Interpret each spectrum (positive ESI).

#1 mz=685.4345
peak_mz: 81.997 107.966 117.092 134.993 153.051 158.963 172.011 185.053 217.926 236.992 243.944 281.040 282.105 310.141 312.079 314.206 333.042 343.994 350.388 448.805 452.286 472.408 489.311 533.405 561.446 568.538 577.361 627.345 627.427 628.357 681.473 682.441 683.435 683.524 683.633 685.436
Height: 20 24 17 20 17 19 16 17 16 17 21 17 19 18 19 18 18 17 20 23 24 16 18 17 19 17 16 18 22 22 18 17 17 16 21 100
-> Best ion formula, uncertain: C42H63NaO4P+. Another ion of the same compound would help confirm this. It comes off at 8.6 min.

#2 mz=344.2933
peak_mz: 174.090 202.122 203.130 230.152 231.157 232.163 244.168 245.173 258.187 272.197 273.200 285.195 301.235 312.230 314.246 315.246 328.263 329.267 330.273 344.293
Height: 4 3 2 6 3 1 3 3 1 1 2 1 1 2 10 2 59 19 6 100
ann: [C11H12NO+] [C13H16NO+] - [C15H20NO+] - - [C16H22NO+] - - - - - - - [C21H32NO+] - [C22H34NO+] - - [precursor]
-> Best ion formula, uncertain: C23H38NO+. Confidence 0.78. It comes off at 8.5 min.

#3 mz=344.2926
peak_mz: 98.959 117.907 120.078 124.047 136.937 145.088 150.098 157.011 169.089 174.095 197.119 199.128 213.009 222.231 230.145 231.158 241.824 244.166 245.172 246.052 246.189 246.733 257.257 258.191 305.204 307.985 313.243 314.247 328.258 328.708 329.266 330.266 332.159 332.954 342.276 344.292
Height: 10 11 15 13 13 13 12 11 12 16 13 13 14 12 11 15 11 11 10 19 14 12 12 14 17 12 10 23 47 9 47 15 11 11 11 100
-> Best ion formula, uncertain: C23H38NO+. This scan alone may not settle the call. Some main peaks are unassigned, so the spectrum may be mixed. It comes off at 8.4 min.

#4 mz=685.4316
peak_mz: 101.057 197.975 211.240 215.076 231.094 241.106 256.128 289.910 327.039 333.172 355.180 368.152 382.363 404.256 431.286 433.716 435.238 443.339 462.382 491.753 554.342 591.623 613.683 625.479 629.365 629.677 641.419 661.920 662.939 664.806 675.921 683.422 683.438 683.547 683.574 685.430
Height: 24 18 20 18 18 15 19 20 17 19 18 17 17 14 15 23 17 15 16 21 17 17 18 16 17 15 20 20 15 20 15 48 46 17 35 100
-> Best ion formula, uncertain: C42H63NaO4P+. Another ion of the same compound would help confirm this. It comes off at 8.6 min.

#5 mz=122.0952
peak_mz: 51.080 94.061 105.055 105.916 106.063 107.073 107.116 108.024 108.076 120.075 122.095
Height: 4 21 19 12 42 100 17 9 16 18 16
ann: - - - - [C7H8N+] - - - - - [precursor]
-> C8H12N+; most likely C8H11N as [M+H]+. No structure assigned. Confidence 0.86. It comes off at 8.5 min.
Possible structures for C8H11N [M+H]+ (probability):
  N,N-Dimethylaniline, CN(C)c1ccccc1: 0.16
  something else: 0.84

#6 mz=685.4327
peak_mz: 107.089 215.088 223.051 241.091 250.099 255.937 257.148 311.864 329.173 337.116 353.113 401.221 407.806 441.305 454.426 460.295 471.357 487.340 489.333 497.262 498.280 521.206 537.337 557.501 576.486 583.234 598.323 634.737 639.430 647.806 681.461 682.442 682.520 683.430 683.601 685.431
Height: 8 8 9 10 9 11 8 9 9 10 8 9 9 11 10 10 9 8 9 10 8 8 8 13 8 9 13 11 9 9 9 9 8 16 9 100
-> Best ion formula, uncertain: C42H63NaO4P+. Another ion of the same compound would help confirm this. It comes off at 8.3 min.

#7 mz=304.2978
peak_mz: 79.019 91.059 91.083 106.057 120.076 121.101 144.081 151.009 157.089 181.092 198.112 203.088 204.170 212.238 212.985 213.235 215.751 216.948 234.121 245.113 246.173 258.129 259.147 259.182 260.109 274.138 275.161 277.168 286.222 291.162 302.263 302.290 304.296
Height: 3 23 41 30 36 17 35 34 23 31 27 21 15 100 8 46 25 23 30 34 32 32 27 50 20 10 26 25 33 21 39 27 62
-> Tentatively Benzododecinium, CCCCCCCCCCCC[N+](C)(C)Cc1ccccc1 or a related isomer (C21H38N, [M]+). Some main peaks are unassigned, so the spectrum may be mixed. It comes off at 8.4 min.

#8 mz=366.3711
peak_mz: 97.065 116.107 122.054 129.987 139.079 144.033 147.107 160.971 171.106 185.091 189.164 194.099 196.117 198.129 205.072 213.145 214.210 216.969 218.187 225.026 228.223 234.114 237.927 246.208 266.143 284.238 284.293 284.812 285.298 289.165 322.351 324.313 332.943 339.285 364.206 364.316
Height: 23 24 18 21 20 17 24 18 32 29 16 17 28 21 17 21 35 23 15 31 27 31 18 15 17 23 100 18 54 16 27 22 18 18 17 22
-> Best ion formula, uncertain: C24H48NO+. This scan alone may not settle the call. Some main peaks are unassigned, so the spectrum may be mixed. It comes off at 8.7 min.

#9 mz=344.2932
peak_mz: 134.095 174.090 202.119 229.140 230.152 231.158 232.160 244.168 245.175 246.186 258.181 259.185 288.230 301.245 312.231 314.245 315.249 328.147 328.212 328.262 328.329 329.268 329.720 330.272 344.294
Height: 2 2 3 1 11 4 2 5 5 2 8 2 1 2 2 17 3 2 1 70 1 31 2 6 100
ann: - - - - [C15H20NO+] - - [C16H22NO+] - - - - - - - [C21H32NO+] - - - [C22H34NO+] - - - - [precursor]
-> Best ion formula, uncertain: C23H38NO+. This scan alone may not settle the call. Confidence 0.62. It comes off at 8.5 min.

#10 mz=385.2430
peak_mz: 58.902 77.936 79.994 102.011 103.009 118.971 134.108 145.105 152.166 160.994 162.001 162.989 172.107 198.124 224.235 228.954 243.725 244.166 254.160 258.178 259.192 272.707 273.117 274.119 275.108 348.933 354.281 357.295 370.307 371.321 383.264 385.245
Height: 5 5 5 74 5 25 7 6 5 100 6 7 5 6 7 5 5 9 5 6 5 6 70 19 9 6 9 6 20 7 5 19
ann: - - - - - - - [C8H17S+] - - - - - - [C15H30N+] - - - - - [C12H27N4S+] - [C11H21N4S2+] - - - - - - - - [precursor]
-> Best ion formula, uncertain: C19H37N4S2+. This scan alone may not settle the call. Confidence 0.67. It comes off at 8.3 min.
Possible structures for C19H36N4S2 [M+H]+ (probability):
  6-(dioctylamino)-1H-1,3,5-triazine-2,4-dithione, CCCCCCCCN(CCCCCCCC)c1nc(=S)[nH]c(=S)[nH]1: 0.06
  6-[bis(2-ethylhexyl)amino]-1H-1,3,5-triazine-2,4-dithione, CCCCC(CC)CN(CC(CC)CCCC)c1nc(=S)[nH]c(=S)[nH]1: 0.04
  something else: 0.90

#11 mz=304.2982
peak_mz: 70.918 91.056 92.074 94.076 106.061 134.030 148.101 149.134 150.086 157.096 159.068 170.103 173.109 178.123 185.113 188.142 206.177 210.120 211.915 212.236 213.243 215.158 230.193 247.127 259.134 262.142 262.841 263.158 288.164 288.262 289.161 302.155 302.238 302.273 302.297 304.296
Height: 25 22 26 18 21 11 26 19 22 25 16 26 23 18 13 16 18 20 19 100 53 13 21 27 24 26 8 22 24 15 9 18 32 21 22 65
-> Tentatively Benzododecinium, CCCCCCCCCCCC[N+](C)(C)Cc1ccccc1 or a related isomer (C21H38N, [M]+). Some main peaks are unassigned, so the spectrum may be mixed. It comes off at 8.7 min.

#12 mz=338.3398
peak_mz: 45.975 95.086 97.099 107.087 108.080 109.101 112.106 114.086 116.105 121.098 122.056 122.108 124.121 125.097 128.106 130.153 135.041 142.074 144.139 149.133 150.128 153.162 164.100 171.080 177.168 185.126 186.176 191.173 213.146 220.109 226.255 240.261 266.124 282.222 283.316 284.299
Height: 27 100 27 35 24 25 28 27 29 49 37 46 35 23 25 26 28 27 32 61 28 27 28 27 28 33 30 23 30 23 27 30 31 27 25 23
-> Best ion formula, uncertain: C22H44NO+. This scan alone may not settle the call. Some main peaks are unassigned, so the spectrum may be mixed. It comes off at 8.5 min.

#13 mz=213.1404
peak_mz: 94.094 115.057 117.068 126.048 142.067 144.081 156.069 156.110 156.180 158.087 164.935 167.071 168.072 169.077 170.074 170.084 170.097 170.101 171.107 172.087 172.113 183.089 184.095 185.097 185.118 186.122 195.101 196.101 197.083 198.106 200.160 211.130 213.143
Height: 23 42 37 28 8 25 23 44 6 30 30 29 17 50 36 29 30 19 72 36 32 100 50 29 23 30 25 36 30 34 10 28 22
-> Best ion formula, uncertain: C14H17N2+. This scan alone may not settle the call. Some main peaks are unassigned, so the spectrum may be mixed. It comes off at 8.5 min.

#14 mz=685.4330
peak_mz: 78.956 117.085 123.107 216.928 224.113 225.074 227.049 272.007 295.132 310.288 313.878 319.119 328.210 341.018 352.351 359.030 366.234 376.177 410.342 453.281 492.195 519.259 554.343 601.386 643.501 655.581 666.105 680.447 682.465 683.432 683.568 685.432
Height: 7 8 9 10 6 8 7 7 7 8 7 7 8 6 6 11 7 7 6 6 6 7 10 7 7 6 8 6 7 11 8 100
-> Best ion formula, uncertain: C42H63NaO4P+. Another ion of the same compound would help confirm this. It comes off at 8.3 min.

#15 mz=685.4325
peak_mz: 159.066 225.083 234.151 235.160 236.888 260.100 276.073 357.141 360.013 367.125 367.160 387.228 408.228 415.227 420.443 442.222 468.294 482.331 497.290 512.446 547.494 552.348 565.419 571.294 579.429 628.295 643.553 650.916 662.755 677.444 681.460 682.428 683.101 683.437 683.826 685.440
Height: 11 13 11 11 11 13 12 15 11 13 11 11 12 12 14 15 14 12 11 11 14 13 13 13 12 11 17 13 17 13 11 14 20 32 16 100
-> Best ion formula, uncertain: C42H63NaO4P+. Another ion of the same compound would help confirm this. It comes off at 8.6 min.

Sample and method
MS platform: maXis
Study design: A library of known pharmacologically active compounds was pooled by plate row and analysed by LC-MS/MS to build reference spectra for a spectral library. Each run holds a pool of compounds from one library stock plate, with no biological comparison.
Run type: standard
Extract: methanol
Dose: 10 µM
Study: NIH Pharmacologically Active Library
